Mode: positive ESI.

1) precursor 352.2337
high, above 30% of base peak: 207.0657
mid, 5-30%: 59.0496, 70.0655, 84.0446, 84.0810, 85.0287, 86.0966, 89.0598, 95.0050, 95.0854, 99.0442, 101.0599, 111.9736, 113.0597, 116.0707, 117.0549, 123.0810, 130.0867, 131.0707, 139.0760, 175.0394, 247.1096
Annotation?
Composition C16H34NO7+; not identified further. A better scan would help confirm this. Retention time: 136 s.

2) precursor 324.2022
high, above 30% of base peak: 59.0496 [C3H7O+], 97.0649 [C6H9O+], 99.0441 [C5H7O2+], 101.0599 [C5H9O2+], 111.0806 [C7H11O+], 113.0600 [C6H9O2+], 116.0709, 131.0707 [C6H11O3+], 191.0820
mid, 5-30%: 55.0548 [C4H7+], 69.0338 [C4H5O+], 69.0702 [C5H9+], 70.0655, 71.0496 [C4H7O+], 79.0545 [C6H7+], 81.0336 [C5H5O+], 83.0494 [C5H7O+], 84.0810, 93.0700 [C7H9+], 123.0807 [C8H11O+], 125.0601 [C7H9O2+], 307.1292
Best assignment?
Ion formula probably C14H30NO7+. Confidence 0.80. Retention time: 143 s.

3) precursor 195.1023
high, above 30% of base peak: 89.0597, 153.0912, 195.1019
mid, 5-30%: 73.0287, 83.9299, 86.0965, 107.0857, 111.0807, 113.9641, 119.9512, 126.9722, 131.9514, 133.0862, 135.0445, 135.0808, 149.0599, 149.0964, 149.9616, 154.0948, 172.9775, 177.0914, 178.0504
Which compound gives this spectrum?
Neutral losses: H2O to 177.0914, C2H2O to 153.0912, CH2O2 to 149.0964, C2H4O2 to 135.0808. By mass alone: 149.0964 C10H13O+, 135.0808 C9H11O+, 111.0807 C7H11O+, 107.0857 C8H11+, 89.0597 C4H9O2+, 86.0965 C5H12N+, 73.0287 C3H5O2+. Retention time: 140 s.

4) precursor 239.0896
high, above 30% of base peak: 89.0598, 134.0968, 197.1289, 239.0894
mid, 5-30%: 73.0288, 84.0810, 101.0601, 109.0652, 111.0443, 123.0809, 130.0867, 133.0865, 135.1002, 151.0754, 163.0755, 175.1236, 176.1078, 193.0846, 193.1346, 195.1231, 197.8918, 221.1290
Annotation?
Neutral losses: CH2O2 to 193.0846. By mass alone: 134.0968 C9H12N+, 133.0865 C6H13O3+, 130.0867 C6H12NO2+, 123.0809 C8H11O+, 111.0443 C6H7O2+, 109.0652 C7H9O+, 101.0601 C5H9O2+, 89.0598 C4H9O2+, 84.0810 C5H10N+, 73.0288 C3H5O2+. Retention time: 136 s.

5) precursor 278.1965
high, above 30% of base peak: 97.0649 [C6H9O+], 115.0756 [C6H11O2+], 120.0810
mid, 5-30%: 55.0547 [C4H7+], 57.0340 [C3H5O+], 69.0702 [C5H9+], 80.9480, 86.0965, 95.0857 [C7H11+], 98.0682, 101.0598 [C5H9O2+], 109.1013 [C8H13+], 116.0789, 117.0548 [C5H9O3+], 123.0806 [C8H11O+], 125.0600 [C7H9O2+], 137.0965 [C9H13O+], 143.0707 [C7H11O3+], 149.0234, 165.0912 [C10H13O2+], 183.1013 [C10H15O3+ (C3H13NO2 lost)], 215.1280 [C11H19O4+ (C2H9NO lost)]
Annotation?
Ion formula probably C13H28NO5+. Confidence 0.82. Retention time: 142 s.

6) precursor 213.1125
high, above 30% of base peak: 88.0757, 101.0599 [C5H9O2+], 107.0856 [C8H11+], 109.0650 [C7H9O+], 153.0912 [C9H13O2+ (C2H4O2 lost)], 177.0912 [C11H13O2+ (2 H2O lost)]
mid, 5-30%: 72.0811, 93.0697 [C7H9+], 97.0650 [C6H9O+], 100.1121, 105.0700 [C8H9+], 111.0805 [C7H11O+], 113.0597 [C6H9O2+], 123.0807 [C8H11O+ (C3H6O3 lost)], 135.0808 [C9H11O+ (C2H6O3 lost)], 137.0601 [C8H9O2+ (C3H8O2 lost)], 139.0758 [C8H11O2+ (C3H6O2 lost)], 149.0963 [C10H13O+ (CH2O2 + H2O lost)], 154.0948, 167.1068 [C10H15O2+ (CH2O2 lost)], 185.0717, 195.1020 [C11H15O3+ (H2O lost)]
Best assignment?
Ion C11H17O4+, likely [M+H]+ of C11H16O4; structure open. Confidence 0.85. Retention time: 139 s.

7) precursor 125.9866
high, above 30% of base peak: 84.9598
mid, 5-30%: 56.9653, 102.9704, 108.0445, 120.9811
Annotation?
Likely calcium adduct ion: CaC3H4NO2+. Confidence 0.65. Retention time: 143 s.

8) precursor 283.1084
high, above 30% of base peak: 146.0604 [C9H8NO+], 188.0711 [C11H10NO2+ (C5H5NO lost)]
mid, 5-30%: 86.0966, 96.0445 [C5H6NO+], 144.0811 [C10H10N+], 189.0745, 197.1292, 209.0788, 243.1341, 283.1087 [C16H15N2O3+ (precursor)]
low, below 5%: 89.0598, 132.1023
Best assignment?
Composition C16H15N2O3+; not identified further. A better scan would help confirm this. Confidence 0.91. Retention time: 141 s.
Chance of each structure for C16H15N2O3 [M]+: O=C(O)C(Cc1c[nH]c2ccccc12)[n+]1cccc(O)c1 (in silico) (0.18) | other (0.82)

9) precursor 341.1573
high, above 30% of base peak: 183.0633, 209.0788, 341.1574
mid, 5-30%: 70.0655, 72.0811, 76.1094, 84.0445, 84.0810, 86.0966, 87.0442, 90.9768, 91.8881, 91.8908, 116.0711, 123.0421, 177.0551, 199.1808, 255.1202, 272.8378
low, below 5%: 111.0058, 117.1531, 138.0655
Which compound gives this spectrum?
By mass alone: 116.0711 C5H10NO2+, 87.0442 C4H7O2+, 86.0966 C5H12N+, 84.0810 C5H10N+, 84.0445 C4H6NO+, 72.0811 C4H10N+, 70.0655 C4H8N+. Retention time: 141 s.

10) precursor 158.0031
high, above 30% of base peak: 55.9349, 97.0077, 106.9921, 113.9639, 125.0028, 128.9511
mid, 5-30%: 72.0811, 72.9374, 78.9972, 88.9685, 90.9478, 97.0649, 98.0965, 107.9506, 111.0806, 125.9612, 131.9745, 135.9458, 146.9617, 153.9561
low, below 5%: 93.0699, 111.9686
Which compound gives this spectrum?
Likely iron adduct ion: FeC5H10O2+. A better scan would help confirm this. Confidence 0.95. Retention time: 141 s.

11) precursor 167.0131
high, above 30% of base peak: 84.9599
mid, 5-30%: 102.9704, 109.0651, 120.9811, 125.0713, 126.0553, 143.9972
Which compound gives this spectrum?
Likely calcium adduct ion: CaC5H7N2O2+. Confidence 0.65. Retention time: 134 s.

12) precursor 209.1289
high, above 30% of base peak: 113.0710 [C5H9N2O+ (C6H8O lost)], 153.1389 [C9H17N2+ (C2O2 lost)], 181.1339 [C10H17N2O+ (CO lost)]
mid, 5-30%: 69.0703 [C5H9+], 80.9480, 87.0442 [C4H7O2+], 91.8906, 107.0857 [C8H11+], 109.0646 [C7H9O+], 114.0552 [C5H8NO2+ (C6H9N lost)], 124.1125 [C8H14N+ (C3H3NO2 lost)], 125.0712 [C6H9N2O+ (C5H8O lost)], 149.0601 [C9H9O2+ (C2H8N2 lost)], 149.0967 [C10H13O+ (CH4N2O lost)], 151.0755 [C9H11O2+ (C2H6N2 lost)], 154.1422, 163.1229 [C10H15N2+ (CH2O2 lost)], 165.0912 [C10H13O2+ (CH4N2 lost)], 178.0502, 182.1372, 192.1023 [C11H14NO2+ (NH3 lost)], 209.1288 [C11H17N2O2+ (precursor)]
What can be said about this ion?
Ion formula probably C11H17N2O2+. Confidence 0.83. Retention time: 138 s.

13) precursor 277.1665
high, above 30% of base peak: 97.0649 [C6H9O+], 115.0756 [C6H11O2+], 147.0444 [C9H7O2+], 277.1663 [C14H21N4O2+ (precursor)]
mid, 5-30%: 57.0340 [C3H5O+], 69.0702 [C5H9+], 80.9481, 99.0442 [C5H7O2+], 101.0599 [C5H9O2+], 109.0650 [C7H9O+], 114.1028 [C5H12N3+], 117.0549, 123.0808 [C8H11O+], 139.0759 [C8H11O2+], 149.0237, 177.0550, 217.1339 [C13H17N2O+ (CH4N2O lost)], 218.1182 [C13H16NO2+ (CH5N3 lost)], 260.1394 [C14H18N3O2+ (NH3 lost)]
low, below 5%: 55.0547 [C4H7+], 111.0445 [C6H7O2+], 183.1019
Which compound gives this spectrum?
[M+H]+ of C14H20N4O2; a weak lead is Coumaroyl agmatine, NC(N)=NCCCCNC(=O)C=Cc1ccc(O)cc1 or something close to it. A better scan would help confirm this. Confidence 0.69. Retention time: 135 s.
Chance of each structure for C14H20N4O2 [M+H]+: Coumaroyl agmatine, NC(N)=NCCCCNC(=O)C=Cc1ccc(O)cc1 (0.27) | other (0.73)

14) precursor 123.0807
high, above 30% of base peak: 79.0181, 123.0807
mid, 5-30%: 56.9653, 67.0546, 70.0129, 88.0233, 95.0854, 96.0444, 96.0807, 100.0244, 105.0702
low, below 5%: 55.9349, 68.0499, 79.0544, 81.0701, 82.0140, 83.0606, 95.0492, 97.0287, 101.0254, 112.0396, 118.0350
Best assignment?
Composition C8H11O+; not identified further. Possibly formed in the source. Retention time: 139 s.

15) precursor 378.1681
high, above 30% of base peak: 70.0291 [C3H4NO+], 70.0654 [C4H8N+], 86.0966 [C5H12N+], 116.0708 [C5H10NO2+], 120.0810 [C8H10N+], 201.1240 [C9H17N2O3+], 235.1080 [C12H15N2O3+]
mid, 5-30%: 84.0810 [C5H10N+], 110.0713 [C5H8N3+], 150.0585, 172.0758 [C11H10NO+], 185.0926 [C8H13N2O3+], 189.1026 [C11H13N2O+], 202.1277, 217.0971 [C12H13N2O2+], 218.0813 [C12H12NO3+], 229.1188 [C10H17N2O4+], 236.1111, 245.0922 [C13H13N2O3+], 263.1031 [C13H15N2O4+], 314.1135 [C16H16N3O4+ (C2H8O2 lost)], 332.1246 [C16H18N3O5+ (C2H6O lost)]
Annotation?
[M+H]+ of C18H23N3O6; a weak lead is Asp-Phe-Pro, NC(CC(=O)O)C(=O)NC(Cc1ccccc1)C(=O)N1CCCC1C(=O)O or something close to it. Confidence 0.66. Retention time: 143 s.
Chance of each structure for C18H23N3O6 [M+H]+: Asp-Phe-Pro, NC(CC(=O)O)C(=O)NC(Cc1ccccc1)C(=O)N1CCCC1C(=O)O (0.66) | other (0.34)

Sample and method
Organism or sample type: Mus musculus
Instrument: Q Exactive
Preparation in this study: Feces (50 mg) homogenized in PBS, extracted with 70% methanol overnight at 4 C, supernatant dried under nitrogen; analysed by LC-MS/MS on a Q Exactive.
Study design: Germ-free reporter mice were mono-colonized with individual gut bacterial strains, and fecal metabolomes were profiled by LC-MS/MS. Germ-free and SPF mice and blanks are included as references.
Run details: treatment: mono-colonized with Prevotella bivia; material: feces
Title: Mono-Colonized GF Reporter Mice
